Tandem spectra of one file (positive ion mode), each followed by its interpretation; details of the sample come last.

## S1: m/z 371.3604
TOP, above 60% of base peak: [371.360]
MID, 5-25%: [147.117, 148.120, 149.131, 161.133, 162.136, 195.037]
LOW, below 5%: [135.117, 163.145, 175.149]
Fragments with one fitting formula: 161.133 C12H17+, 147.117 C11H15+, 135.117 C10H15+. It comes off at 10.7 min.

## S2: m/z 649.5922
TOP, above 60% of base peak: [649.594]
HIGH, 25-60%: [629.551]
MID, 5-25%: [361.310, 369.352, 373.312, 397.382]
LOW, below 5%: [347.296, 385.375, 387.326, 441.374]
Best ion formula, uncertain: C45H77O2+. It comes off at 10.7 min.

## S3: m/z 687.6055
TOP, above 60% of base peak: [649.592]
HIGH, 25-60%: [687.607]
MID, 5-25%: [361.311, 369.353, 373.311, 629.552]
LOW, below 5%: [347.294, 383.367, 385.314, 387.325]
Tentative formulas, best first: C43H79N2O4+ 0.57. Under C43H79N2O4+: fragments: 649.592 C40H77N2O4+, 629.552 C41H73O4+, 373.311 C25H41O2+, 369.353 C27H45+, 361.311 C24H41O2+. It comes off at 10.7 min.

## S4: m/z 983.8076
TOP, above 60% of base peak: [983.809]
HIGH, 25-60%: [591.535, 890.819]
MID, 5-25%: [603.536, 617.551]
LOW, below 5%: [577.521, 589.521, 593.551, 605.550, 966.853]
Best ion formula, uncertain: C63H108NaO6+. It comes off at 10.7 min.

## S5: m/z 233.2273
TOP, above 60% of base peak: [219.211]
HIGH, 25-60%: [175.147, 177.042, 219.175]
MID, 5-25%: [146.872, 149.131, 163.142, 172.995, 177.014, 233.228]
Best ion formula, uncertain: C17H29+. Much of the strong signal is not assigned to this ion. It comes off at 10.7 min.

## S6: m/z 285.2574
TOP, above 60% of base peak: [243.211 [C18H27+]]
HIGH, 25-60%: [285.259 [precursor]]
MID, 5-25%: [147.115, 149.131, 161.133 [C12H17+], 175.146, 187.145, 219.209, 229.196 [C17H25+], 233.229 [C17H29+]]
Best ion formula, uncertain: C21H33+. (p = 0.78). It comes off at 10.7 min.

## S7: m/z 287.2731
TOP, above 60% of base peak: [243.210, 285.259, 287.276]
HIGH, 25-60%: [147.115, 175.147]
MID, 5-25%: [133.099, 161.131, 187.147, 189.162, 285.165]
Best ion formula, uncertain: C21H35+. It comes off at 10.7 min.

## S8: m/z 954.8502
TOP, above 60% of base peak: [954.853 [precursor]]
MID, 5-25%: [605.551 [C39H73O4+], 631.568 [C41H75O4+], 653.553 [C43H73O4+], 655.569 [C43H75O4+], 921.796, 937.828 [C61H109O6+]]
LOW, below 5%: [603.537 [C39H71O4+], 627.536 [C41H71O4+], 916.834 [C58H110NO6+]]
Ion formula C61H112NO6+; adduct and structure open. (p = 0.99). It comes off at 10.8 min.

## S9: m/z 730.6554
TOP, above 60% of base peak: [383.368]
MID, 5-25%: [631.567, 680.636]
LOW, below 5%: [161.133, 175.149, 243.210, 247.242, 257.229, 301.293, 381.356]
Unknown. It comes off at 10.8 min.

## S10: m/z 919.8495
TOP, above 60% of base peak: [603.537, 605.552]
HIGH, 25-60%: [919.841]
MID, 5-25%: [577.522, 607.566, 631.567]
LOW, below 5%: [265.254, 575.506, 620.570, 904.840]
Best ion formula, uncertain: C58H112NO6+. It comes off at 10.8 min.

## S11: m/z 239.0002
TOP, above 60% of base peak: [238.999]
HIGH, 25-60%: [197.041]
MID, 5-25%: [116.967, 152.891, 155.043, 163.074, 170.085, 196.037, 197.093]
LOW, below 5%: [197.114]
No annotation. It comes off at 11.0 min.

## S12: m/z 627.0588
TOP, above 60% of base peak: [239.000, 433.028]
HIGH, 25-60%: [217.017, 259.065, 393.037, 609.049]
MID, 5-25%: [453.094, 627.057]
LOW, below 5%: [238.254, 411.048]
Mass differences fit H2O to 609.049. Tentative formulas, best first: C23H19N2O19+ 0.11. It comes off at 11.1 min.

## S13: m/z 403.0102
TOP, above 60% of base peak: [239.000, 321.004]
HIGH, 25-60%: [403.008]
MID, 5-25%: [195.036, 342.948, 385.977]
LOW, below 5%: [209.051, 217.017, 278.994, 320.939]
Unassigned. It comes off at 11.6 min.

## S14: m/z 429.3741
TOP, above 60% of base peak: [429.374 [precursor]]
MID, 5-25%: [165.091 [C10H13O2+], 195.036, 371.056]
LOW, below 5%: [149.096 [C10H13O+], 163.112 [C11H15O+], 177.091 [C11H13O2+], 191.107 [C12H15O2+], 205.123 [C13H17O2+], 219.139 [C14H19O2+]]
Ion C29H49O2+, likely [M+H]+ of C29H48O2; structure open. (p = 0.83). It comes off at 11.9 min.
Ranked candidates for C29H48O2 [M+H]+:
- Cc1c(C)c2c(c(C)c1O)CCC(C)(C=CCC(C)CCCC(C)CCCC(C)C)O2 (0.25)
- C=C(C)C(CCC(C)CCCC(C)C)CCC1(C)CCc2c(C)c(O)c(C)c(C)c2O1 (0.03)
- something else (0.72)

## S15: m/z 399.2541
TOP, above 60% of base peak: [399.252 [precursor]]
HIGH, 25-60%: [299.163 [C12H28O6P+ from *OP(=O)(OCCOCCCC)OCCOCCCC]]
MID, 5-25%: [199.073 [C6H16O5P+], 217.018, 338.968]
LOW, below 5%: [274.975, 316.977, 339.045, 340.950, 356.901]
Likely Tri(butoxyethyl)phosphate, CCCCOCCOP(=O)(OCCOCCCC)OCCOCCCC (C18H39O7P, [M+H]+). (p = 0.86). It comes off at 12.6 min.
Ranked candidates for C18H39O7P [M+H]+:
- Tri(butoxyethyl)phosphate, CCCCOCCOP(=O)(OCCOCCCC)OCCOCCCC (0.86)
- something else (0.14)

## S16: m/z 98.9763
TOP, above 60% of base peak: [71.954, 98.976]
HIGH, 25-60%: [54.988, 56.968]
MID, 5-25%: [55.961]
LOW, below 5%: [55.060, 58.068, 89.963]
Likely inorganic or metal-containing ion. (p = 0.80). It comes off at 13.7 min.

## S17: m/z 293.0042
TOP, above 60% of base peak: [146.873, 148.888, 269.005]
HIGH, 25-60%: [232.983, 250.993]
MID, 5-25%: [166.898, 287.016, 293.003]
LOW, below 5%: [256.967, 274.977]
Mass differences fit C2H2O to 250.993, C2H4O2 to 232.983. It comes off at 13.7 min.

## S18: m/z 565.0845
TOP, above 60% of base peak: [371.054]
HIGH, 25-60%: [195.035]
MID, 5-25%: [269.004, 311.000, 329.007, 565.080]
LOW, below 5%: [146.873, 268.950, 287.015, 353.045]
Tentative formulas, best first: C16H27N2O16P2+ 0.27. It comes off at 13.7 min.

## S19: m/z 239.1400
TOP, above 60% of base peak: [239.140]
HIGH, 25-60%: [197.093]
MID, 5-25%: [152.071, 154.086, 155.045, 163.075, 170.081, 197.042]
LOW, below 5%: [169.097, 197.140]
Mass differences fit C3H6 to 197.093. Tentative formulas, best first: C12H19N2O3+ 0.50. If right, neutral C12H18N2O3, [M+H]+. Under C12H19N2O3+: fragment formulas: 197.093 C9H13N2O3+, 170.081 C8H12NO3+, 169.097 C8H13N2O2+, 163.075 C10H11O2+, 155.045 C6H7N2O3+, 154.086 C8H12NO2+, 152.071 C8H10NO2+. It comes off at 13.8 min.

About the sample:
Source: Mus musculus
Run details: time: 10.4 months of age; treatment: western diet (maternal); method: QTOF positive mode; material: plasma
Title: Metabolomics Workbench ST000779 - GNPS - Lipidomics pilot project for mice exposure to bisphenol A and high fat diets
Keywords: Metabolomics Workbench, ST000779, MS analysis
Accession: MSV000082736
